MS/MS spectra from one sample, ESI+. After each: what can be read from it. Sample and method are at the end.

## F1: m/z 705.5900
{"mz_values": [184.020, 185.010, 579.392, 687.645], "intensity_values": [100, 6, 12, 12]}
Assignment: Tentative formulas, best first: C43H81N2O3S+, score 0.41. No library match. Elutes at 61.5 min.

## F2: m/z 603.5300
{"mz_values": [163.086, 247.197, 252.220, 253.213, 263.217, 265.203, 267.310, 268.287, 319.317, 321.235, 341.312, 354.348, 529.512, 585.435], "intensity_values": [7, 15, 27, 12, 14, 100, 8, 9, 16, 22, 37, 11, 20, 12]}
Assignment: Tentative composition C39H71O4+. Elutes at 61.8 min.

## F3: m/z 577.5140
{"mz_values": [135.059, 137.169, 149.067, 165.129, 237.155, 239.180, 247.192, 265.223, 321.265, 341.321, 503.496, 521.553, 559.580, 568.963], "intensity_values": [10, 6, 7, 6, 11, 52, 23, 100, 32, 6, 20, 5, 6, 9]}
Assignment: Ion formula C37H69O4+; adduct and structure open. A better scan would help confirm this. Elutes at 62.0 min.

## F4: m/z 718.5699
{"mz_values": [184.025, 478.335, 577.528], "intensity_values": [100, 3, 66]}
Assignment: Tentative composition C40H81NO7P+. A better scan would help confirm this. Elutes at 62.1 min.

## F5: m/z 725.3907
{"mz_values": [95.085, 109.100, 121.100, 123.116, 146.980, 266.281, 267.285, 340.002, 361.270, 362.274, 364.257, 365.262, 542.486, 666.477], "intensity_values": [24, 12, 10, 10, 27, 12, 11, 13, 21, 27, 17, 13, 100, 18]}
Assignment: By mass alone: 123.116 C9H15+, 121.100 C9H13+, 109.100 C8H13+, 95.085 C7H11+. No formula scored well. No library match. Elutes at 62.1 min.

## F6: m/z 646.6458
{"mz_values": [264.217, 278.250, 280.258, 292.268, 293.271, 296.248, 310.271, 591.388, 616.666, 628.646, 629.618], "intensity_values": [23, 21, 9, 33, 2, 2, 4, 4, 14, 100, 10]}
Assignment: Tentative composition C43H84NO2+. A better scan would help confirm this. Much of the strong signal is not assigned to this ion. Elutes at 62.2 min.

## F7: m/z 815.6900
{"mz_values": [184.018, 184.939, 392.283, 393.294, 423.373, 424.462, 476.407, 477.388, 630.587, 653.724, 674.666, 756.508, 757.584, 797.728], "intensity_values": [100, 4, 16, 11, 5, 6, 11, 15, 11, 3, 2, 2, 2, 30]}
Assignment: Tentative composition C47H96N2O6P+. A better scan would help confirm this. Elutes at 62.2 min.

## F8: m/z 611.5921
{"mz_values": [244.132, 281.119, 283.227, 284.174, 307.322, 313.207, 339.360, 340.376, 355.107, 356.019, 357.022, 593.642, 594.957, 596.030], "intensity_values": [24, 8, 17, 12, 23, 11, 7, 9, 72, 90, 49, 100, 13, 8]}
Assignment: Tentative composition C39H79O4+. A better scan would help confirm this. Much of the strong signal is not assigned to this ion. Elutes at 62.7 min.

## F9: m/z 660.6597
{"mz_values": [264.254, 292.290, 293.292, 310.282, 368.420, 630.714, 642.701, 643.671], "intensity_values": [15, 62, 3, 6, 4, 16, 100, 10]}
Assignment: Tentative composition C44H86NO2+. A better scan would help confirm this. Much of the strong signal is not assigned to this ion. Elutes at 63.0 min.

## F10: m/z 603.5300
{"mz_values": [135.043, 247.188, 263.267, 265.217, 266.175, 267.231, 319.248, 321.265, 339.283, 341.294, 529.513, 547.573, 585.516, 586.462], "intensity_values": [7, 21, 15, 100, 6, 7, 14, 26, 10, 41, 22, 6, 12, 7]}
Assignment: Ion formula C39H71O4+; adduct and structure open. A better scan would help confirm this. Elutes at 63.1 min.

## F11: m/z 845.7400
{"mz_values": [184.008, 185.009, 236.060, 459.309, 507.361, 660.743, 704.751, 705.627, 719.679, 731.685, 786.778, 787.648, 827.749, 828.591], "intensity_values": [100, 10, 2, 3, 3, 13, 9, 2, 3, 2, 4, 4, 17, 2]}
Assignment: Tentative composition C49H102N2O6P+. Elutes at 63.1 min.

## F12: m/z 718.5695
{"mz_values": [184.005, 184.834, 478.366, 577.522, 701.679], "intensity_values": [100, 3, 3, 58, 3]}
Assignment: Tentative composition C40H81NO7P+. A better scan would help confirm this. Elutes at 63.2 min.

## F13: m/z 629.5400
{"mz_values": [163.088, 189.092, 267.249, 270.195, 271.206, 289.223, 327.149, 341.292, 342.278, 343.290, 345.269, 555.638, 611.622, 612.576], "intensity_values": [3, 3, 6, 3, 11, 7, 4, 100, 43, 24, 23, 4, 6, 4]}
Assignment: Tentative formulas, best first: C36H73N2O6+, score 0.10. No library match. Elutes at 63.8 min.

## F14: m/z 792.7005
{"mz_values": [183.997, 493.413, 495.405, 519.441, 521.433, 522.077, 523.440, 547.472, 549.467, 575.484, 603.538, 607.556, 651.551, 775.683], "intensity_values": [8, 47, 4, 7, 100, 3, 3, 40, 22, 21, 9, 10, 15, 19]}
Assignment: Ion formula C49H94NO6+; adduct and structure open. A better scan would help confirm this. Much of the strong signal is not assigned to this ion. Elutes at 64.5 min.

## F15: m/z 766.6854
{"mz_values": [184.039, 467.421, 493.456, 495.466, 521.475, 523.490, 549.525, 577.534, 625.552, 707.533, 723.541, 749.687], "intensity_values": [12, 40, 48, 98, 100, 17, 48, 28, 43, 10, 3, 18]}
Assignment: Tentative composition C47H92NO6+. Elutes at 64.6 min.

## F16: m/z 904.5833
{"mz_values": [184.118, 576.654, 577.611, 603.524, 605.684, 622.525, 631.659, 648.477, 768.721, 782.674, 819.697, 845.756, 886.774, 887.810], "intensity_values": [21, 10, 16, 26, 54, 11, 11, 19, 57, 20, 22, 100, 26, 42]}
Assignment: Tentative composition C47H87NO13P+. Much of the strong signal is not assigned to this ion. Elutes at 65.8 min.

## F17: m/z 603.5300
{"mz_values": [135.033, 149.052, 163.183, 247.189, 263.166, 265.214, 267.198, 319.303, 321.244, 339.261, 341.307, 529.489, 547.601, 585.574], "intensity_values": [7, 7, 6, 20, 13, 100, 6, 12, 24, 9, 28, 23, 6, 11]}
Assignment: Tentative composition C39H71O4+. Confidence 0.68. Elutes at 65.9 min.
Assigned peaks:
247.189 = C13H27O4+
265.214 = C17H29O2+

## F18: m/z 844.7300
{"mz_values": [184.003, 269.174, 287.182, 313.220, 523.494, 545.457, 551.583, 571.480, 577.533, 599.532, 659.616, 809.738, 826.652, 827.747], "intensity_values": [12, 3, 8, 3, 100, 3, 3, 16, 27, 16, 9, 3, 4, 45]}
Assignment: Tentative composition C53H98NO6+. A better scan would help confirm this. Elutes at 66.2 min.

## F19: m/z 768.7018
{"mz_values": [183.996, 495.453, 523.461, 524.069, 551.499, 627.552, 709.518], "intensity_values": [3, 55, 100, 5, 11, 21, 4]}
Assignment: Ion formula C47H94NO6+; adduct and structure open. Elutes at 66.3 min.

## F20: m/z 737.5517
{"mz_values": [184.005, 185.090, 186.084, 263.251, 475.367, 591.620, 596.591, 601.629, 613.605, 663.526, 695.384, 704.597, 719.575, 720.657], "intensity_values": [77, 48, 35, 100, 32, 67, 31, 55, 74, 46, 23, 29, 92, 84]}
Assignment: Tentative composition C42H78N2O6P+. A better scan would help confirm this. Elutes at 66.5 min.

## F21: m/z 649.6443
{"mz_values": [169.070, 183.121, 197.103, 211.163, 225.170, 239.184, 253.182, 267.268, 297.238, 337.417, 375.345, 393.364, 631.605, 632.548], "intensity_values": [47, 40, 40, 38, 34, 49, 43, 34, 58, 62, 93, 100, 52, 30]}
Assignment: No formula scored well. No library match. Elutes at 66.5 min.

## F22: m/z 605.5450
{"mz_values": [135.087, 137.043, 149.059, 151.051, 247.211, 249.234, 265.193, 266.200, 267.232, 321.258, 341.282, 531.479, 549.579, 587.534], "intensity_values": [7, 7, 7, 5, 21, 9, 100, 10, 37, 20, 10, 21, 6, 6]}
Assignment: Tentative composition C39H73O4+. Elutes at 66.6 min.

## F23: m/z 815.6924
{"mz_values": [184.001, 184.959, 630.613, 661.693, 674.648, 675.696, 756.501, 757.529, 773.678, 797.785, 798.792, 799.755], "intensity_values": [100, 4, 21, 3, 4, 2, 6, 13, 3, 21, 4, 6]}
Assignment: Tentative composition C47H96N2O6P+. Elutes at 66.7 min.

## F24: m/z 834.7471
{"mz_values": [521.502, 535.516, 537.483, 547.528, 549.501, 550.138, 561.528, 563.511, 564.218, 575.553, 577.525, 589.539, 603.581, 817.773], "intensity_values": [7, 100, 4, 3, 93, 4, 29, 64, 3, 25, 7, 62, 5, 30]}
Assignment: Tentative composition C52H100NO6+. Elutes at 66.8 min.

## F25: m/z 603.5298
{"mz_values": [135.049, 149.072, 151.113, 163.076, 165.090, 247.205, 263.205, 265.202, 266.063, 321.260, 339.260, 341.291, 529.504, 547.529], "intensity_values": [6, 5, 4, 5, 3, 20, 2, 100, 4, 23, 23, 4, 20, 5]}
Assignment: Tentative composition C39H71O4+. Elutes at 67.5 min.

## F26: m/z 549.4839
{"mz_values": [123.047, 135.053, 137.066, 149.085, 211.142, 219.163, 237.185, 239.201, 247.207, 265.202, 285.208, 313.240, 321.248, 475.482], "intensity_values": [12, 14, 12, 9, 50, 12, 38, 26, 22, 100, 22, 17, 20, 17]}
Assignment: Ion formula C35H65O4+; adduct and structure open. A better scan would help confirm this. Elutes at 67.6 min.

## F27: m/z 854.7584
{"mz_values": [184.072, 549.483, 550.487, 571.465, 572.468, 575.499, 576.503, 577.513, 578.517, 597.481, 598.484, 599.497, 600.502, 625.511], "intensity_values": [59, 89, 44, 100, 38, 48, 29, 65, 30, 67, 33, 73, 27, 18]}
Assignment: No formula scored well. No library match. Elutes at 67.8 min.

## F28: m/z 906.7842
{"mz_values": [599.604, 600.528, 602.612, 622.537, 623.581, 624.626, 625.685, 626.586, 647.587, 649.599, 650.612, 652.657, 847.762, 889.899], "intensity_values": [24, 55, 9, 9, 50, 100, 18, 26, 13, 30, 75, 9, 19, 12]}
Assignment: Tentative composition C59H104NO5+. This ion alone may not settle the call. Elutes at 68.1 min.

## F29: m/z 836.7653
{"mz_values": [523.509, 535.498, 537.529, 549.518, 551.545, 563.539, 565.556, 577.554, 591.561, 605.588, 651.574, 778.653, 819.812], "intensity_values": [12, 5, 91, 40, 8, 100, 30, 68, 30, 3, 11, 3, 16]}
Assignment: Tentative composition C52H102NO6+. Elutes at 68.2 min.

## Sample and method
Source: Homo sapiens
Acquired on: LTQ Orbitrap Velos
Preparation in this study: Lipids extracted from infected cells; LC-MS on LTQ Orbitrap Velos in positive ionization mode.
Sample metadata: material: cells; method: lipidomics, positive ionization, LTQ Orbitrap Velos; strain: 2B4; treatment: mock infection; time: 60 h post-infection; dose: MOI 5
Study: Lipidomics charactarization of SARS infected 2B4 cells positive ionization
